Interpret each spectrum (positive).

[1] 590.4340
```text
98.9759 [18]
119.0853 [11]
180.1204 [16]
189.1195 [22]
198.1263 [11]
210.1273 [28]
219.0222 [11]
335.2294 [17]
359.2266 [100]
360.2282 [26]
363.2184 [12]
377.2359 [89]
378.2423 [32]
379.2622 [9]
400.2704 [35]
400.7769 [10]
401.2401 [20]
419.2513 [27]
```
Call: Best ion formula, uncertain: C33H61NNaO6+. Another ion of the same compound would help confirm this. RT 656 s.

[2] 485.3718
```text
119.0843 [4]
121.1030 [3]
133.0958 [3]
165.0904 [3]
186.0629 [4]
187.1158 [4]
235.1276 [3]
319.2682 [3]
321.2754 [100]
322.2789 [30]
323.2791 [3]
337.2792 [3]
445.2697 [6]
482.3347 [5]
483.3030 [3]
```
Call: Best ion formula, uncertain: C23H54N2O6P+. Another ion of the same compound would help confirm this. RT 532 s.

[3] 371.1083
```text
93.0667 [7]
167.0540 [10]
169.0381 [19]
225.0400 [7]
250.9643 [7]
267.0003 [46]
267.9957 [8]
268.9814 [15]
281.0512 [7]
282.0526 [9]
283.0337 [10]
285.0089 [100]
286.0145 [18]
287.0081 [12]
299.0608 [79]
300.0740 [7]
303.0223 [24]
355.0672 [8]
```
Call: Likely siloxane background ion. RT 704 s.

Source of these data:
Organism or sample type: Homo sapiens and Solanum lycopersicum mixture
Instrument: maXis
Sample: material: mixture of human serum (NIST SRM 1950), human fecal extracts and tomato seedling extract; serum percent: 20; extract: 70/30 methanol/water, SPE Oasis HLB
Title: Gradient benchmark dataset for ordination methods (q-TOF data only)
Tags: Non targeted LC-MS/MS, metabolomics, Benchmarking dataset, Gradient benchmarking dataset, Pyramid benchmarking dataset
